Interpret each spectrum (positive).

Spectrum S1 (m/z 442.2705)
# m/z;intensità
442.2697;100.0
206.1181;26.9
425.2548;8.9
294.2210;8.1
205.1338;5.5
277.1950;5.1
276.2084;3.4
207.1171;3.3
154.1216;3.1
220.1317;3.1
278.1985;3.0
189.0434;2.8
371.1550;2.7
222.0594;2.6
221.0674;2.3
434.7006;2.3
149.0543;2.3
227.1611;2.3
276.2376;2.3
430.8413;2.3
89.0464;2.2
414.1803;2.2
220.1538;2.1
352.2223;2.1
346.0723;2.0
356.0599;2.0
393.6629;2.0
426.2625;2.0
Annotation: Likely formula C25H35N3O4 ([M+H]+, ion C25H36N3O4+). A better scan would help confirm this. Estimated probability 0.80. Eluted at 2.5 min.
Chance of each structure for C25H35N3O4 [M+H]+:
  0.09 NCCCCN(CCCNC(=O)CCc1ccc(O)cc1)C(=O)CCc1ccc(O)cc1 (in silico)
  0.04 O=C(CCc1ccc(O)cc1)NCCCCNCCCNC(=O)CCc1ccc(O)cc1 (in silico)
  0.87 not listed
Peak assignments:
  m/z 442.2697 precursor
  m/z 294.2210 C21H28N+
  m/z 277.1950 C21H25+
  m/z 276.2084 C16H26N3O+
  m/z 220.1538 C10H22NO4+
  m/z 220.1317 C13H18NO2+
  m/z 207.1171 C16H15+
  m/z 206.1181 C12H16NO2+
  m/z 205.1338 C12H17N2O+
  m/z 154.1216 C9H16NO+
  m/z 149.0543 C4H9N2O4+

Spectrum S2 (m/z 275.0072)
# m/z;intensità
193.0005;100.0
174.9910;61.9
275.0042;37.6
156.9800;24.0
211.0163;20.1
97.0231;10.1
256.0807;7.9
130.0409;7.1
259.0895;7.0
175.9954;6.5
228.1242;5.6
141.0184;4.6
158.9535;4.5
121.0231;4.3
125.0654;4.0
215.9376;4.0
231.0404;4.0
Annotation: Reads as metal adduct ion. A better scan would help confirm this. Estimated probability 0.71. Eluted at 0.4 min.

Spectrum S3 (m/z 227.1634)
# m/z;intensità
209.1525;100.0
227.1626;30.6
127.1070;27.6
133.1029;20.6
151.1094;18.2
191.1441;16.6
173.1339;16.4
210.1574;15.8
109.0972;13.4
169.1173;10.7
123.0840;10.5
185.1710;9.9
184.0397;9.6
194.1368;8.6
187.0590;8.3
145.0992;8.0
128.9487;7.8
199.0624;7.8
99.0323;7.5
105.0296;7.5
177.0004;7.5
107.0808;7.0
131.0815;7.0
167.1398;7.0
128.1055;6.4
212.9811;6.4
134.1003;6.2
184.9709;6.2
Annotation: Tentative composition C13H23O3+. Estimated probability 0.80. Eluted at 2.7 min.
Peak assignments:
  m/z 227.1626 precursor
  m/z 209.1525 C13H21O2+ (H2O lost)
  m/z 191.1441 C13H19O+ (2 H2O lost)
  m/z 151.1094 C10H15O+ (C3H8O2 lost)
  m/z 145.0992 C11H13+ (C2H10O3 lost)

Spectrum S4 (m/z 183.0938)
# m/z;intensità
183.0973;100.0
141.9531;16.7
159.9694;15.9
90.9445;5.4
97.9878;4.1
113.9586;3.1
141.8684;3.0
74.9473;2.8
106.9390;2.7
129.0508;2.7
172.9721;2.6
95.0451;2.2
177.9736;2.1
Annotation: Reads as inorganic or metal-containing ion. A better scan would help confirm this. Estimated probability 0.66. Eluted at 1.5 min.

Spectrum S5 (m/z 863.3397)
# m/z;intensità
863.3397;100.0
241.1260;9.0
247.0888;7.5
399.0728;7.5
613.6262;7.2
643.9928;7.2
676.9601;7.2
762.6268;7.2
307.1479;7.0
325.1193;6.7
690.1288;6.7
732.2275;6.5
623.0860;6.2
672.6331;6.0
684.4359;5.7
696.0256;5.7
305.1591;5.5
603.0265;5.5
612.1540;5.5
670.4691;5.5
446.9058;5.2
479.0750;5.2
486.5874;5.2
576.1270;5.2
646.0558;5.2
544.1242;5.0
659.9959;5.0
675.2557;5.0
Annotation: Tentative composition C33H60NaO24+. This ion alone may not settle the call. Eluted at 2.0 min.

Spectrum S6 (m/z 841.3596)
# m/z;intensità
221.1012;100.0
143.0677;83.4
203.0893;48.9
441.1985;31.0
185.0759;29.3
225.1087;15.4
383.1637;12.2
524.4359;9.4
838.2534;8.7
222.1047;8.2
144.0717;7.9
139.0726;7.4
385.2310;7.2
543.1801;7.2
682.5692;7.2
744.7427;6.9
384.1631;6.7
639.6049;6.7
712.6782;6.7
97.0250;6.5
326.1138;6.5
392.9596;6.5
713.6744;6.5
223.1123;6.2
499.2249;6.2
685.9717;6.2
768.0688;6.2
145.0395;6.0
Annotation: Likely formula C33H60O24 ([M+H]+, ion C33H61O24+). A better scan would help confirm this. Estimated probability 0.72. Eluted at 2.0 min.
Peak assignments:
  m/z 543.1801 C17H35O19+
  m/z 441.1985 C18H33O12+
  m/z 383.1637 C26H23O3+
  m/z 223.1123 C16H15O+
  m/z 221.1012 C9H17O6+
  m/z 203.0893 C9H15O5+

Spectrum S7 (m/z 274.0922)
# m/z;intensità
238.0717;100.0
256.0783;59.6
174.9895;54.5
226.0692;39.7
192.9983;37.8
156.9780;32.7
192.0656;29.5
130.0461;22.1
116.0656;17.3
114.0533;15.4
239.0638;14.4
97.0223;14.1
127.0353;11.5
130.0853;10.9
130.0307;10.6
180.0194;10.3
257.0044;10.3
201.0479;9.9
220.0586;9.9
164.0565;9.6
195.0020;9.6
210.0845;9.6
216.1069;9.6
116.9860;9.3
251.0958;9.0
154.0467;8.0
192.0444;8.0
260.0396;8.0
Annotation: Ion formula C11H16NO7+; adduct and structure open. A better scan would help confirm this. Estimated probability 0.96. Eluted at 0.3 min.
Chance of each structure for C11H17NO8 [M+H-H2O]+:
  0.11 N-Fructosyl pyroglutamate, O=C(O)C1CCC(=O)N1CC1(O)OC(CO)C(O)C1O
  0.06 O=C(O)C1CCC(=O)N1CC1(O)OCC(O)C(O)C1O
  0.04 O=C(CN1C(=O)CCC1C(=O)O)C(O)C(O)C(O)CO
  0.79 not listed
Peak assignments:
  m/z 256.0783 C11H14NO6+ (H2O lost)
  m/z 238.0717 C11H12NO5+ (2 H2O lost)
  m/z 226.0692 C10H12NO5+ (CH4O2 lost)
  m/z 220.0586 C11H10NO4+ (3 H2O lost)
  m/z 192.0656 C10H10NO3+ (CH6O4 lost)
  m/z 130.0853 C6H12NO2+
  m/z 114.0533 C5H8NO2+

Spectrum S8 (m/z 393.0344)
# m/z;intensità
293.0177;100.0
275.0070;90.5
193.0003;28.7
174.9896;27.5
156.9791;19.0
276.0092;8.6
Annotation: Reads as metal adduct ion. Estimated probability 0.52. Eluted at 0.4 min.

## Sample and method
Organism: Homo sapiens
Acquired on: maXis
Study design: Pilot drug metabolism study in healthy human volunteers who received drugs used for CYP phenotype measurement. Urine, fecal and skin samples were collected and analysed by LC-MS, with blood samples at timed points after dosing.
Clinical group: healthy
Material: feces
Title: DrugMetabolism
